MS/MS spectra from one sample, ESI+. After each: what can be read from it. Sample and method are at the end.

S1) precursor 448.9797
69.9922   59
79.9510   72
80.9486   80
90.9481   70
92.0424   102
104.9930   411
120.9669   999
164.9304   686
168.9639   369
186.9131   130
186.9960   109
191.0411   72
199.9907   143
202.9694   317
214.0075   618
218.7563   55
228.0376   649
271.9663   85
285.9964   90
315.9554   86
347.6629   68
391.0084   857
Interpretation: Reads as inorganic or metal-containing ion. A better scan would help confirm this. RT 71 s.

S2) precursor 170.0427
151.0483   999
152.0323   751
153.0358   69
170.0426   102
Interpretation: Ion formula C5H9NNaO4+; adduct and structure open. A better scan would help confirm this. Some main peaks are unassigned, so the spectrum may be mixed. RT 72 s.

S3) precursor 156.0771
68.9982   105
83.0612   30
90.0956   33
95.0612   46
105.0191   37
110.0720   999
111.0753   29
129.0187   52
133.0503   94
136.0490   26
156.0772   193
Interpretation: Likely histidine, NC(Cc1c[nH]cn1)C(=O)O (C6H9N3O2, [M+H]+). Likely class: Carboxylic acids and derivatives. RT 77 s.
Chance of each structure for C6H9N3O2 [M+H]+: histidine, NC(Cc1c[nH]cn1)C(=O)O (0.85) | [2-amino-2-(1H-imidazol-5-yl)ethyl] formate, NC(COC=O)c1cnc[nH]1 (0.04) | none of these (0.11)
Fragment ions: 68.9982 C3HO2+ | 95.0612 C5H7N2+ | 110.0720 C5H8N3+ histidine immonium | 156.0772 C6H10N3O2+ precursor

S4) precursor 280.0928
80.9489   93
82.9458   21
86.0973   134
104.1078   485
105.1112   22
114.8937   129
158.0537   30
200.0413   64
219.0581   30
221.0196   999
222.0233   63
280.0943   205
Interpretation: Likely Glycero-3-phosphocholine, C[N+](C)(C)CCOP(=O)([O-])OCC(O)CO (C8H20NO6P, [M+Na]+). Likely class: Glycerophospholipids. A better scan would help confirm this. RT 77 s.
Chance of each structure for C8H20NO6P [M+Na]+: Glycero-3-phosphocholine, C[N+](C)(C)CCOP(=O)([O-])OCC(O)CO (0.77) | none of these (0.23)
Fragment ions: 86.0973 C5H12N+ | 104.1078 C5H14NO+ choline | 221.0196 C5H11NaO6P+ | 280.0943 C8H20NNaO6P+ precursor

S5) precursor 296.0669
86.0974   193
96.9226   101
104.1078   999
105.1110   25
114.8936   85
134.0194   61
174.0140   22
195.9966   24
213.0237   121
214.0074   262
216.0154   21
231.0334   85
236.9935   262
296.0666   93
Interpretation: Neutral losses: C3H9N to 236.9935. Small ions: 104.1078 C5H14NO+, 86.0974 C5H12N+. Possible markers: 104.1078 (choline), 86.0974 (leucine or isoleucine immonium). RT 77 s.

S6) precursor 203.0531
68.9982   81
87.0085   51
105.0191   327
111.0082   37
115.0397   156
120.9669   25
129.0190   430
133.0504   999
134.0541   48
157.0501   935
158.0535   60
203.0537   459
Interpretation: Small ions: 105.0191 C3H5O4+. RT 78 s.

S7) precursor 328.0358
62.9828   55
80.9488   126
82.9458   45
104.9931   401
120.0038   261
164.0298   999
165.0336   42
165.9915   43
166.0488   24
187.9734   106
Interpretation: Ranked ion formulas (unconfirmed): C13H9F3N3O2S+ (76% of fragment height). RT 78 s.

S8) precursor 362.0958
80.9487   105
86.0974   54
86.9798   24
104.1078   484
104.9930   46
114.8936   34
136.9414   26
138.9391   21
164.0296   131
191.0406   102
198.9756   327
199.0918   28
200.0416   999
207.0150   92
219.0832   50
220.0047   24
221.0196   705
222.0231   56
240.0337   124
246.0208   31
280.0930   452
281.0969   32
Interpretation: Small ions: 104.1078 C5H14NO+, 86.0974 C5H12N+. Possible markers: 104.1078 (choline). RT 79 s.

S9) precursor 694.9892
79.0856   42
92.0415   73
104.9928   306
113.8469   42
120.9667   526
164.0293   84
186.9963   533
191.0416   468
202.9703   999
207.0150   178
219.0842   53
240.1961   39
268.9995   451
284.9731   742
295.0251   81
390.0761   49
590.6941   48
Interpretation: Reads as inorganic or metal-containing ion. RT 79 s.

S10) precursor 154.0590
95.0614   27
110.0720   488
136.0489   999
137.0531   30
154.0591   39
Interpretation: Best ion formula, uncertain: C4H9N3NaO2+. A better scan would help confirm this. RT 80 s.
Chance of each structure for C4H9N3O2 [M+Na]+: Creatine, CN(CC(=O)O)C(=N)N (0.28) | none of these (0.72)
Fragment ions: 136.0489 C4H7N3NaO+ | 154.0591 C4H9N3NaO2+ precursor

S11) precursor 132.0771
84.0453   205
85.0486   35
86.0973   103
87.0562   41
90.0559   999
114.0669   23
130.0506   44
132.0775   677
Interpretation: Likely Creatine, CN(CC(=O)O)C(=N)N (C4H9N3O2, [M+H]+). Likely class: Carboxylic acids and derivatives. RT 80 s.
Chance of each structure for C4H9N3O2 [M+H]+: Creatine, CN(CC(=O)O)C(=N)N (0.86) | none of these (0.14)
Fragment ions: 87.0562 C3H7N2O+ | 90.0559 C3H8NO2+ | 132.0775 C4H10N3O2+ precursor

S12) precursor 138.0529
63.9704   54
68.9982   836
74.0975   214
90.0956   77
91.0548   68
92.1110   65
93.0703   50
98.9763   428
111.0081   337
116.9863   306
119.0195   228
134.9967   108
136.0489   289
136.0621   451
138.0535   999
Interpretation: Ion formula C5H9NNaO2+; adduct and structure open. This ion alone may not settle the call. Some main peaks are unassigned, so the spectrum may be mixed. RT 80 s.

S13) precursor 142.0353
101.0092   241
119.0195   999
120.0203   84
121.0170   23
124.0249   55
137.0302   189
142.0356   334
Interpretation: Likely magnesium adduct ion: MgC4H8NO3+. RT 80 s.

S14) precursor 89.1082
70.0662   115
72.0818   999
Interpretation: C4H13N2+; most likely C4H12N2 as [M+H]+. No structure assigned. Likely class: Organonitrogen compounds. RT 80 s.
Chance of each structure for C4H12N2 [M+H]+: Putrescine, NCCCCN (0.21) | 1,1-Dimethylethylenediamine, CN(C)CCN (0.05) | N-Ethylethylenediamine, CCNCCN (0.03) | none of these (0.71)
Fragment ions: 72.0818 C4H10N+

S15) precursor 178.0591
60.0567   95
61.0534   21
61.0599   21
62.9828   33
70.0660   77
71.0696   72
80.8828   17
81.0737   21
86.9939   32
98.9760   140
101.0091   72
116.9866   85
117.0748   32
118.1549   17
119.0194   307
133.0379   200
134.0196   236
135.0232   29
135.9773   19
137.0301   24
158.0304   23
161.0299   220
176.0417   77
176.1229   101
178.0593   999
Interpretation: Best ion formula, uncertain: C6H9N3NaO2+. This ion alone may not settle the call. RT 81 s.

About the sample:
Organism or sample type: Homo sapiens
Instrument: Q Exactive
This injection: material: cultured cells
Study: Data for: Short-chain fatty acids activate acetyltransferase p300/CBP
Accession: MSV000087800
